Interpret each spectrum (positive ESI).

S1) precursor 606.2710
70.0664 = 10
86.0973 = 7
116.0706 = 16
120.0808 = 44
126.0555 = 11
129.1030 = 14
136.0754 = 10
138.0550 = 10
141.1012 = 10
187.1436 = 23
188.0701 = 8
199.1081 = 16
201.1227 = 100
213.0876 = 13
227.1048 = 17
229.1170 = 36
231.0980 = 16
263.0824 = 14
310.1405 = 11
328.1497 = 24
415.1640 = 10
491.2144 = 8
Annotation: Small ions: 126.0555 C6H8NO2+, 116.0706 C5H10NO2+, 86.0973 C5H12N+. No formula scored well. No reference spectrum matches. Eluted at 240 s.

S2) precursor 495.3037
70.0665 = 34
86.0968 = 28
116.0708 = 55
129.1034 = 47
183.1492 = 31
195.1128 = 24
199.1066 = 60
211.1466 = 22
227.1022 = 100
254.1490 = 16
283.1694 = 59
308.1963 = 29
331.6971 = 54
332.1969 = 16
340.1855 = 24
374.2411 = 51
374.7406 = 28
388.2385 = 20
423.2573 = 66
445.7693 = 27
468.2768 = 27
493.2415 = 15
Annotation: Small ions: 116.0708 C5H10NO2+, 86.0968 C5H12N+. No formula scored well. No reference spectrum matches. Eluted at 241 s.

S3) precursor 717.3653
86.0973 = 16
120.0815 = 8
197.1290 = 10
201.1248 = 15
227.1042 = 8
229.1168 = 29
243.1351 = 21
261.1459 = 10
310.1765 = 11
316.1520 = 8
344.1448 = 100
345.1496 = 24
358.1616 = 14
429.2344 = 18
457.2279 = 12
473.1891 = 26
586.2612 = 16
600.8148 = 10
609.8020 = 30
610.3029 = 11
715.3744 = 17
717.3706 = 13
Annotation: Small ions: 120.0815 C8H10N+, 86.0973 C5H12N+. No formula scored well. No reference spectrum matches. Eluted at 243 s.

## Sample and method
Source given for the study: food metagenome
Instrument: maXis
Sample: method: C18 reversed-phase UHPLC, maXis Impact, positive mode; material: beef; extract: ethanol
Data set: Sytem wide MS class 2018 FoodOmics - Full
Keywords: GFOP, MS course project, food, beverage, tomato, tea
